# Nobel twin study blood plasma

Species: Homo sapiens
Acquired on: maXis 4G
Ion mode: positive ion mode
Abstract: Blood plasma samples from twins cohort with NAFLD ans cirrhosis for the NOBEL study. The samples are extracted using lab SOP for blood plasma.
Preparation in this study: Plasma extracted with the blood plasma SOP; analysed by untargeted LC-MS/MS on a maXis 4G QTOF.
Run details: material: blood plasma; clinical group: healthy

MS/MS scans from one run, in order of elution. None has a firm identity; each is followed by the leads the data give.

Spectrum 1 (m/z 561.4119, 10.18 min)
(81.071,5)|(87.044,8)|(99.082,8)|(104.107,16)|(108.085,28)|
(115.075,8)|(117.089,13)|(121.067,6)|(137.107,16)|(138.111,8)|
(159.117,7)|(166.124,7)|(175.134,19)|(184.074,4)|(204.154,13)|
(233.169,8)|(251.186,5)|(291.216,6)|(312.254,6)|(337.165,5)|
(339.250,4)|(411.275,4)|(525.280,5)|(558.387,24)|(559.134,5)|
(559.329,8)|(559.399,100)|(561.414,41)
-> Best ion formula, uncertain: C32H58NaO6+. Another ion of the same compound would help confirm this.

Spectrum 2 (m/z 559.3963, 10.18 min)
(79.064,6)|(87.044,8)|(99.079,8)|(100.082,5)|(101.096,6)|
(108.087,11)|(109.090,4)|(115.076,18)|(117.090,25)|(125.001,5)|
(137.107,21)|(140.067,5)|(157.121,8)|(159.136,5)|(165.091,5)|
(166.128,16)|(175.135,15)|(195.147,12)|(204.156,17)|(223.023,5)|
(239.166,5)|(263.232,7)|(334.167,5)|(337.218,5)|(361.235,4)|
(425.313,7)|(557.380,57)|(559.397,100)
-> Best ion formula, uncertain: C32H56NaO6+. This scan alone may not settle the call.

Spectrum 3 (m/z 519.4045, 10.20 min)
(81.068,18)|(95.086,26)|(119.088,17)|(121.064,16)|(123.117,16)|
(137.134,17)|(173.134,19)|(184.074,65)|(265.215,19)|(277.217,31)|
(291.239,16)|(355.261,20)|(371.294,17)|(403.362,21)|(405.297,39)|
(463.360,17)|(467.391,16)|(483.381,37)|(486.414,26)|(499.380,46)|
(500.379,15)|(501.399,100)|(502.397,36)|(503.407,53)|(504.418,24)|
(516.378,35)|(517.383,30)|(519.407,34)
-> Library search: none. No confident formula. By mass alone: 123.117 C9H15+, 95.086 C7H11+.

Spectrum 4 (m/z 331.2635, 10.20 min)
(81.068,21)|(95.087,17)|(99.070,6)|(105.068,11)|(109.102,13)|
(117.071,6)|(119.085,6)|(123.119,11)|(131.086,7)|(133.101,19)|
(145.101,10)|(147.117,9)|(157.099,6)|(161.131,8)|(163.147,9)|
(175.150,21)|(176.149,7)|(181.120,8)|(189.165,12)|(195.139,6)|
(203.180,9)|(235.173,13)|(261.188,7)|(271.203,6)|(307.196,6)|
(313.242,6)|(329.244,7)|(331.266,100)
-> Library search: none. No confident formula. By mass alone: 147.117 C11H15+, 145.101 C11H13+, 133.101 C10H13+, 131.086 C10H11+.

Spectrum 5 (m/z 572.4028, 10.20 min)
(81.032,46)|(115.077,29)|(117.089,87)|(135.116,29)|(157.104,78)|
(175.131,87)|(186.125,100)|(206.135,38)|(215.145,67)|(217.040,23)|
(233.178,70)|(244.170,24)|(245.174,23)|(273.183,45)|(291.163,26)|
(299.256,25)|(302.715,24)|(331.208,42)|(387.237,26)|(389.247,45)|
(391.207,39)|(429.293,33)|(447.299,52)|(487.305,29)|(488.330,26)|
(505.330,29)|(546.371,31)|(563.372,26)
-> Best ion formula, uncertain: C27H58NO11+. This spectrum alone may not be enough to confirm it. Much of the strong signal is not assigned to this ion.

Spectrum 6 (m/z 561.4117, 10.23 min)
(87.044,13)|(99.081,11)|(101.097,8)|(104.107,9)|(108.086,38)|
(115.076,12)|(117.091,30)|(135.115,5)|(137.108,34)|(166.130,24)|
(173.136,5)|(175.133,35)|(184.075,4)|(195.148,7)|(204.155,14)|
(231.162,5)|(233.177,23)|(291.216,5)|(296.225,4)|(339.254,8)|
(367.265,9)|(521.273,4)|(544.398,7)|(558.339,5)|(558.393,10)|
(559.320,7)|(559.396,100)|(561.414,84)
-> Best ion formula, uncertain: C32H58NaO6+. Another ion of the same compound would help confirm this.

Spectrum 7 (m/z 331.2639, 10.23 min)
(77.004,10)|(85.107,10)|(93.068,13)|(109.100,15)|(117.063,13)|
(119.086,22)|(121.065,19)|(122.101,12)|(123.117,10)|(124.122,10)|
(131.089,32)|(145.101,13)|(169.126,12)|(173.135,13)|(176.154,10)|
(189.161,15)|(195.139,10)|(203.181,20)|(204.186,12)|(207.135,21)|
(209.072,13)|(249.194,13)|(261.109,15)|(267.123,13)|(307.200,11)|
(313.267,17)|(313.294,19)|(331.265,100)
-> Best ion formula, uncertain: C22H35O2+. Much of the strong signal is not assigned to this ion.

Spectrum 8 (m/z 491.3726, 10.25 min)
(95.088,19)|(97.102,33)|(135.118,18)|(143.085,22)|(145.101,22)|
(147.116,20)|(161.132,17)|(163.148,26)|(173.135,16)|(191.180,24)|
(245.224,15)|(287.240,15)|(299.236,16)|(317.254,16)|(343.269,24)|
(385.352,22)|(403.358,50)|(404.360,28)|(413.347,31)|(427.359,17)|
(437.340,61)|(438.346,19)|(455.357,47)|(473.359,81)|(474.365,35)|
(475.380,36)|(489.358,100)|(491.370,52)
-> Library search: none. No confident formula. Precursor loses 3 H2O to 437.340. By mass alone: 163.148 C12H19+, 161.132 C12H17+, 145.101 C11H13+.
